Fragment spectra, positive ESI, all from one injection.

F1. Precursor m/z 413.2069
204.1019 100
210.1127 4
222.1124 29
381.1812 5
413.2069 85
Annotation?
Tentatively Reserpiline, COC(=O)C1=COC(C)C2CN3CCc4c([nH]c5cc(OC)c(OC)cc45)C3CC12 (C23H28N2O5, [M+H]+). (p = 0.59). RT = 4.6 min.
Assigned peaks: 413.2069 precursor; 381.1812 C22H25N2O4+ loss of CH4O; 222.1124 C12H16NO3+; 210.1127 C11H16NO3+; 204.1019 C12H14NO2+
Structure candidates for C23H28N2O5 [M+H]+, most likely first: Reserpiline, COC(=O)C1=COC(C)C2CN3CCc4c([nH]c5cc(OC)c(OC)cc45)C3CC12 (0.59); something else (0.41)

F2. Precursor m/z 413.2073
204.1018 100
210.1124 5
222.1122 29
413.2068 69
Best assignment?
Tentatively Reserpiline, COC(=O)C1=COC(C)C2CN3CCc4c([nH]c5cc(OC)c(OC)cc45)C3CC12 (C23H28N2O5, [M+H]+). (p = 0.59). RT = 4.8 min.
Assigned peaks: 413.2068 precursor; 222.1122 C12H16NO3+; 210.1124 C11H16NO3+; 204.1018 C12H14NO2+
Structure candidates for C23H28N2O5 [M+H]+, most likely first: Reserpiline, COC(=O)C1=COC(C)C2CN3CCc4c([nH]c5cc(OC)c(OC)cc45)C3CC12 (0.59); something else (0.41)

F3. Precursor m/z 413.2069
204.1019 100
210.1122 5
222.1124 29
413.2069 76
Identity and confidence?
Tentatively Reserpiline, COC(=O)C1=COC(C)C2CN3CCc4c([nH]c5cc(OC)c(OC)cc45)C3CC12 (C23H28N2O5, [M+H]+). (p = 0.59). RT = 4.6 min.
Assigned peaks: 413.2069 precursor; 222.1124 C12H16NO3+; 210.1122 C11H16NO3+; 204.1019 C12H14NO2+
Structure candidates for C23H28N2O5 [M+H]+, most likely first: Reserpiline, COC(=O)C1=COC(C)C2CN3CCc4c([nH]c5cc(OC)c(OC)cc45)C3CC12 (0.59); something else (0.41)

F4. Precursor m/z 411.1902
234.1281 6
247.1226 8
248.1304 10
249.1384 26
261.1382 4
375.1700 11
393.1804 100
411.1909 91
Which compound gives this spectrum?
Ion C23H27N2O5+, likely [M+H]+ of C23H26N2O5; structure open. (p = 0.72). RT = 4.8 min.
Assigned peaks: 411.1909 precursor; 393.1804 C23H25N2O4+ loss of H2O; 375.1700 C23H23N2O3+ loss of 2 H2O; 261.1382 C18H17N2+; 249.1384 C17H17N2+; 247.1226 C17H15N2+; 234.1281 C17H16N+

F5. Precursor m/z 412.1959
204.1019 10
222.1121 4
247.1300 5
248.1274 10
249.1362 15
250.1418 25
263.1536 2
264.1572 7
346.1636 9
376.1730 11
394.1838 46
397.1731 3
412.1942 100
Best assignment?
Ion formula probably C23H27N2O5+. What was isolated is the M+1 isotope of that ion. RT = 4.7 min

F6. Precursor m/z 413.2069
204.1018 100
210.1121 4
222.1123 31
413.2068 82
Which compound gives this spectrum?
Tentatively Reserpiline, COC(=O)C1=COC(C)C2CN3CCc4c([nH]c5cc(OC)c(OC)cc45)C3CC12 (C23H28N2O5, [M+H]+). (p = 0.59). RT = 4.6 min.
Assigned peaks: 413.2068 precursor; 222.1123 C12H16NO3+; 210.1121 C11H16NO3+; 204.1018 C12H14NO2+
Structure candidates for C23H28N2O5 [M+H]+, most likely first: Reserpiline, COC(=O)C1=COC(C)C2CN3CCc4c([nH]c5cc(OC)c(OC)cc45)C3CC12 (0.59); something else (0.41)

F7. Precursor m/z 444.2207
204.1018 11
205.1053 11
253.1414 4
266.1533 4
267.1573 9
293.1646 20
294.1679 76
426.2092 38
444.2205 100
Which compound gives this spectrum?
Ion formula probably C24H31N2O6+. What was isolated is the M+1 isotope of that ion. RT = 4.7 min

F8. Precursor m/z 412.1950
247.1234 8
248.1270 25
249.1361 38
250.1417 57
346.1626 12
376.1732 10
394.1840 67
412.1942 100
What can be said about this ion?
The ion is C23H27N2O5+. What was isolated is the M+1 isotope of that ion. RT = 4.7 min

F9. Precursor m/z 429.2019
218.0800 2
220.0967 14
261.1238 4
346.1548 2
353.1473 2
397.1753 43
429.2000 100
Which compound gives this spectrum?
[M+H]+ of C23H28N2O6; probably Carapanaubine, COC(=O)C1=COC(C)C2CN3CCC4(C(=O)Nc5cc(OC)c(OC)cc54)C3CC12 or a near isomer. (p = 0.80). RT = 4.5 min.
Assigned peaks: 429.2000 precursor; 397.1753 C22H25N2O5+ loss of CH4O; 261.1238 C14H17N2O3+; 220.0967 C12H14NO3+
Structure candidates for C23H28N2O6 [M+H]+, most likely first: Carapanaubine, COC(=O)C1=COC(C)C2CN3CCC4(C(=O)Nc5cc(OC)c(OC)cc54)C3CC12 (0.35); Isomajdine, COC(=O)C1=COC(C)C2CN3CCC4(C(=O)Nc5c4ccc(OC)c5OC)C3CC12 (0.25); something else (0.40)

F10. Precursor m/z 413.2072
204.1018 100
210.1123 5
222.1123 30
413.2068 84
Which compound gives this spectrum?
Tentatively Reserpiline, COC(=O)C1=COC(C)C2CN3CCc4c([nH]c5cc(OC)c(OC)cc45)C3CC12 (C23H28N2O5, [M+H]+). (p = 0.59). RT = 4.7 min.
Assigned peaks: 413.2068 precursor; 222.1123 C12H16NO3+; 210.1123 C11H16NO3+; 204.1018 C12H14NO2+
Structure candidates for C23H28N2O5 [M+H]+, most likely first: Reserpiline, COC(=O)C1=COC(C)C2CN3CCc4c([nH]c5cc(OC)c(OC)cc45)C3CC12 (0.59); something else (0.41)

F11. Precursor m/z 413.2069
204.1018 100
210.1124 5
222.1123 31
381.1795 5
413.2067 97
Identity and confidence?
Tentatively Reserpiline, COC(=O)C1=COC(C)C2CN3CCc4c([nH]c5cc(OC)c(OC)cc45)C3CC12 (C23H28N2O5, [M+H]+). (p = 0.59). RT = 4.7 min.
Assigned peaks: 413.2067 precursor; 381.1795 C22H25N2O4+ loss of CH4O; 222.1123 C12H16NO3+; 210.1124 C11H16NO3+; 204.1018 C12H14NO2+
Structure candidates for C23H28N2O5 [M+H]+, most likely first: Reserpiline, COC(=O)C1=COC(C)C2CN3CCc4c([nH]c5cc(OC)c(OC)cc45)C3CC12 (0.59); something else (0.41)

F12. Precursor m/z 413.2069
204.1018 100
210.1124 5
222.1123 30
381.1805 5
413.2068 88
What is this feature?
Tentatively Reserpiline, COC(=O)C1=COC(C)C2CN3CCc4c([nH]c5cc(OC)c(OC)cc45)C3CC12 (C23H28N2O5, [M+H]+). (p = 0.59). RT = 4.7 min.
Assigned peaks: 413.2068 precursor; 381.1805 C22H25N2O4+ loss of CH4O; 222.1123 C12H16NO3+; 210.1124 C11H16NO3+; 204.1018 C12H14NO2+
Structure candidates for C23H28N2O5 [M+H]+, most likely first: Reserpiline, COC(=O)C1=COC(C)C2CN3CCc4c([nH]c5cc(OC)c(OC)cc45)C3CC12 (0.59); something else (0.41)

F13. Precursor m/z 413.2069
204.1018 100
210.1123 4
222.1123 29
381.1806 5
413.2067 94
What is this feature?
Tentatively Reserpiline, COC(=O)C1=COC(C)C2CN3CCc4c([nH]c5cc(OC)c(OC)cc45)C3CC12 (C23H28N2O5, [M+H]+). (p = 0.59). RT = 4.7 min.
Assigned peaks: 413.2067 precursor; 381.1806 C22H25N2O4+ loss of CH4O; 222.1123 C12H16NO3+; 210.1123 C11H16NO3+; 204.1018 C12H14NO2+
Structure candidates for C23H28N2O5 [M+H]+, most likely first: Reserpiline, COC(=O)C1=COC(C)C2CN3CCc4c([nH]c5cc(OC)c(OC)cc45)C3CC12 (0.59); something else (0.41)

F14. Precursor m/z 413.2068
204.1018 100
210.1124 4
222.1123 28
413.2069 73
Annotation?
Tentatively Reserpiline, COC(=O)C1=COC(C)C2CN3CCc4c([nH]c5cc(OC)c(OC)cc45)C3CC12 (C23H28N2O5, [M+H]+). (p = 0.59). RT = 4.5 min.
Assigned peaks: 413.2069 precursor; 222.1123 C12H16NO3+; 210.1124 C11H16NO3+; 204.1018 C12H14NO2+
Structure candidates for C23H28N2O5 [M+H]+, most likely first: Reserpiline, COC(=O)C1=COC(C)C2CN3CCc4c([nH]c5cc(OC)c(OC)cc45)C3CC12 (0.59); something else (0.41)

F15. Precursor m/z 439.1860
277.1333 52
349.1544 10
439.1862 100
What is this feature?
Ion formula probably C24H27N2O6+. (p = 0.89). RT = 4.6 min.
Assigned peaks: 439.1862 precursor; 349.1544 C21H21N2O3+ loss of C3H6O3; 277.1333 C18H17N2O+

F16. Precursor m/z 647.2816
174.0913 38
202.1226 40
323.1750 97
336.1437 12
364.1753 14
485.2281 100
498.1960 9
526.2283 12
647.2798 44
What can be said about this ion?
Mass differences fit C6H10O5 to 485.2281, C12H20O10 to 323.1750. Candidate ion formulas, none certain: C32H43N2O12+ (score 0.19, explains 95%). RT = 4.6 min

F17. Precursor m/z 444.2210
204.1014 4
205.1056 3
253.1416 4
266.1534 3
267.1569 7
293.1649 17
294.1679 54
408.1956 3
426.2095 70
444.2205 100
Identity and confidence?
The ion is C24H31N2O6+. What was isolated is the M+1 isotope of that ion. RT = 4.7 min

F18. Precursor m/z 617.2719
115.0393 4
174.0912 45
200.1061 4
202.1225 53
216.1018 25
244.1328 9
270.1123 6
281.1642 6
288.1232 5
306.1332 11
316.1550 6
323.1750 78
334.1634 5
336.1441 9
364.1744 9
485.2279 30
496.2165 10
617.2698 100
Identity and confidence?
Mass differences fit C5H8O4 to 485.2279. By mass alone: 115.0393 C5H7O3+. RT = 4.8 min

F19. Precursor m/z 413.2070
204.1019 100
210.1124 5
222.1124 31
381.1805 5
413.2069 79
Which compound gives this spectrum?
Tentatively Reserpiline, COC(=O)C1=COC(C)C2CN3CCc4c([nH]c5cc(OC)c(OC)cc45)C3CC12 (C23H28N2O5, [M+H]+). (p = 0.59). RT = 4.6 min.
Assigned peaks: 413.2069 precursor; 381.1805 C22H25N2O4+ loss of CH4O; 222.1124 C12H16NO3+; 210.1124 C11H16NO3+; 204.1019 C12H14NO2+
Structure candidates for C23H28N2O5 [M+H]+, most likely first: Reserpiline, COC(=O)C1=COC(C)C2CN3CCc4c([nH]c5cc(OC)c(OC)cc45)C3CC12 (0.59); something else (0.41)

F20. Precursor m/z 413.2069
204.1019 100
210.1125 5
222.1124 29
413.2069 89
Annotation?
Tentatively Reserpiline, COC(=O)C1=COC(C)C2CN3CCc4c([nH]c5cc(OC)c(OC)cc45)C3CC12 (C23H28N2O5, [M+H]+). (p = 0.59). RT = 4.7 min.
Assigned peaks: 413.2069 precursor; 222.1124 C12H16NO3+; 210.1125 C11H16NO3+; 204.1019 C12H14NO2+
Structure candidates for C23H28N2O5 [M+H]+, most likely first: Reserpiline, COC(=O)C1=COC(C)C2CN3CCc4c([nH]c5cc(OC)c(OC)cc45)C3CC12 (0.59); something else (0.41)

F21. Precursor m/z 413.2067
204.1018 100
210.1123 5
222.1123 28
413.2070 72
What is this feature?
Tentatively Reserpiline, COC(=O)C1=COC(C)C2CN3CCc4c([nH]c5cc(OC)c(OC)cc45)C3CC12 (C23H28N2O5, [M+H]+). (p = 0.59). RT = 4.5 min.
Assigned peaks: 413.2070 precursor; 222.1123 C12H16NO3+; 210.1123 C11H16NO3+; 204.1018 C12H14NO2+
Structure candidates for C23H28N2O5 [M+H]+, most likely first: Reserpiline, COC(=O)C1=COC(C)C2CN3CCc4c([nH]c5cc(OC)c(OC)cc45)C3CC12 (0.59); something else (0.41)

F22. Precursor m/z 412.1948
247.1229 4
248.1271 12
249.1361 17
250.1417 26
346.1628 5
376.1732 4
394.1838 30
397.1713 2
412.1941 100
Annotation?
The ion is C23H27N2O5+. What was isolated is the M+1 isotope of that ion. RT = 4.7 min

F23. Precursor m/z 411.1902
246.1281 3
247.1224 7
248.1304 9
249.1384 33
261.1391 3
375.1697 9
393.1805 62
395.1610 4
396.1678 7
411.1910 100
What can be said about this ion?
Ion C23H27N2O5+, likely [M+H]+ of C23H26N2O5; structure open. (p = 0.72). RT = 4.8 min.
Assigned peaks: 411.1910 precursor; 396.1678 C22H24N2O5+•; 395.1610 C22H23N2O5+ loss of CH4; 393.1805 C23H25N2O4+ loss of H2O; 375.1697 C23H23N2O3+ loss of 2 H2O; 261.1391 C18H17N2+; 249.1384 C17H17N2+; 248.1304 C17H16N2+•; 247.1224 C17H15N2+; 246.1281 C18H16N+

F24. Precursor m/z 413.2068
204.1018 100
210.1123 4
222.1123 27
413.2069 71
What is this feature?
Tentatively Reserpiline, COC(=O)C1=COC(C)C2CN3CCc4c([nH]c5cc(OC)c(OC)cc45)C3CC12 (C23H28N2O5, [M+H]+). (p = 0.59). RT = 4.5 min.
Assigned peaks: 413.2069 precursor; 222.1123 C12H16NO3+; 210.1123 C11H16NO3+; 204.1018 C12H14NO2+
Structure candidates for C23H28N2O5 [M+H]+, most likely first: Reserpiline, COC(=O)C1=COC(C)C2CN3CCc4c([nH]c5cc(OC)c(OC)cc45)C3CC12 (0.59); something else (0.41)

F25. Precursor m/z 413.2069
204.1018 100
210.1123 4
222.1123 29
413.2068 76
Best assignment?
Tentatively Reserpiline, COC(=O)C1=COC(C)C2CN3CCc4c([nH]c5cc(OC)c(OC)cc45)C3CC12 (C23H28N2O5, [M+H]+). (p = 0.59). RT = 4.6 min.
Assigned peaks: 413.2068 precursor; 222.1123 C12H16NO3+; 210.1123 C11H16NO3+; 204.1018 C12H14NO2+
Structure candidates for C23H28N2O5 [M+H]+, most likely first: Reserpiline, COC(=O)C1=COC(C)C2CN3CCc4c([nH]c5cc(OC)c(OC)cc45)C3CC12 (0.59); something else (0.41)

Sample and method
Sample origin: Ochrosia elliptica
Mass spectrometer: Orbitrap Fusion
Setting: botanical garden, adult live plants
Material: leaf
Title: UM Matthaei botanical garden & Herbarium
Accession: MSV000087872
